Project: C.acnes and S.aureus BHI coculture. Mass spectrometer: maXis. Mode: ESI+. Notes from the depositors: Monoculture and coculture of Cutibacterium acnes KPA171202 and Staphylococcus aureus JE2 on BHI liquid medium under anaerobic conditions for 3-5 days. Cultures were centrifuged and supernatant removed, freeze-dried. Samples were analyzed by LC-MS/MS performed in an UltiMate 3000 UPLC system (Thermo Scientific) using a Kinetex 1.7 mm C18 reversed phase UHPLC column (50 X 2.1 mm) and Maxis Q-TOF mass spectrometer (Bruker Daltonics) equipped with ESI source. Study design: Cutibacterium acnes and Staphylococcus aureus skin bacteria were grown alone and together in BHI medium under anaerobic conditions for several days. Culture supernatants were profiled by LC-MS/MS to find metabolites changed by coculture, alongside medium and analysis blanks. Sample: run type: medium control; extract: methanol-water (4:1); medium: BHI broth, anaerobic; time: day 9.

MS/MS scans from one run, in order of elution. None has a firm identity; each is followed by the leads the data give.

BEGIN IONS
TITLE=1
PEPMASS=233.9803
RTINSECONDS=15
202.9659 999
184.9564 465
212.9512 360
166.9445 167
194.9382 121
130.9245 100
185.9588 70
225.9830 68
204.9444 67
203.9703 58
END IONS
Likely inorganic or metal-containing ion. Estimated probability 0.80.

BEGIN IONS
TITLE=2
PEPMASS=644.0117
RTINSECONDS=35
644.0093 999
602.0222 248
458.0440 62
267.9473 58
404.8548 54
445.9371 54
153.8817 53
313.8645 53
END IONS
Likely inorganic or metal-containing ion. Estimated probability 0.65.

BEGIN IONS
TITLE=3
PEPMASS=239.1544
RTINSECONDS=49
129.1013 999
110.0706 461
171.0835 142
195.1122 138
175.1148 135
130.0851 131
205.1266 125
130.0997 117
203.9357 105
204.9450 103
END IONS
Unknown.

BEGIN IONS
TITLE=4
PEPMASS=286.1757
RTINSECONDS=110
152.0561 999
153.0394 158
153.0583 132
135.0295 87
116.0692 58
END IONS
Tentative composition C13H24N3O4+. Another ion of the same compound would help confirm this. Some main peaks are unassigned, so the spectrum may be mixed.

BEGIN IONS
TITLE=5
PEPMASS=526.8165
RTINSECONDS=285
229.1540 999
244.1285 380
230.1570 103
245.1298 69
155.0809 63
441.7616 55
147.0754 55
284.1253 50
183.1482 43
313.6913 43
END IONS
Small ions: 155.0809 C7H11N2O2+, 147.0754 C5H11N2O3+.

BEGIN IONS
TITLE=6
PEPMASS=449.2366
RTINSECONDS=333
350.1690 999 C17H24N3O5+ loss of C3H10NNaO
449.2357 519 precursor
253.1159 199
351.1718 163
120.0821 91
321.1401 66 C14H22N2NaO5+
404.1804 45
332.1596 45 C17H22N3O4+
380.1401 44
235.1018 43 C7H15N4O5+
END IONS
Tentative composition C20H34N4NaO6+. Estimated probability 0.58.

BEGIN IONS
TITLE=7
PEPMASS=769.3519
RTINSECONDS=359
769.3511 999 precursor
244.1293 497 C13H19NNaO2+
229.1533 399 C11H21N2O3+
672.2980 149
440.2535 117
230.1093 113
212.1017 110 C9H14N3O3+
183.1443 85
312.1783 80
245.1265 77 C14H17N2O2+
END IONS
Likely formula C39H50N6O9 ([M+Na]+, ion C39H50N6NaO9+). Another ion of the same compound would help confirm this. Estimated probability 0.86.

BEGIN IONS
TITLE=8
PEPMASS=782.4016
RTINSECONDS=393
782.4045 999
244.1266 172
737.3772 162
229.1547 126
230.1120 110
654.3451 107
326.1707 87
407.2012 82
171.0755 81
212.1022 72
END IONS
Losses from the precursor: CH3NO to 737.3772. Small ions: 171.0755 C7H11N2O3+.

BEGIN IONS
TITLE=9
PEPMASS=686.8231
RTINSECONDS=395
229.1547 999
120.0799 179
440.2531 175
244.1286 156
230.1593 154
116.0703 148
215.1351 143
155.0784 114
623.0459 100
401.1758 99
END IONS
Small ions: 120.0799 C8H10N+, 116.0703 C5H10NO2+.

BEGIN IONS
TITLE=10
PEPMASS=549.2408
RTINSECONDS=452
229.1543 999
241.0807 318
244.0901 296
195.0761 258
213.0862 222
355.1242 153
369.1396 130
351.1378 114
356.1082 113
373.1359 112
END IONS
No annotation.

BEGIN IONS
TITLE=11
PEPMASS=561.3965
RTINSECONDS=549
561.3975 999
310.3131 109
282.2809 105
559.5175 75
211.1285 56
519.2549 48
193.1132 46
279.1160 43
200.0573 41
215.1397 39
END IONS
Tentative composition C28H58NaO9+. Another ion of the same compound would help confirm this.

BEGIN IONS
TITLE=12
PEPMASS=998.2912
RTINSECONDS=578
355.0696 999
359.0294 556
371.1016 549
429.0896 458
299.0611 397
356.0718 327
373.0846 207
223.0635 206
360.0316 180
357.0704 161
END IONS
Likely siloxane background ion. Estimated probability 0.95.

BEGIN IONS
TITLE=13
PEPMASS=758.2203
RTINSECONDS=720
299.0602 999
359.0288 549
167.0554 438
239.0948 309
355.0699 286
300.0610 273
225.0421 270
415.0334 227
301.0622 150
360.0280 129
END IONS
Likely siloxane background ion. Estimated probability 0.95.

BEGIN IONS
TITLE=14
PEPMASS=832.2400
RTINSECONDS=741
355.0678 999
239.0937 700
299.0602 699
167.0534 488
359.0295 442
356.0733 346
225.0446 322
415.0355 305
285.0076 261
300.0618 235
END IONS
Likely siloxane background ion. Estimated probability 0.95.
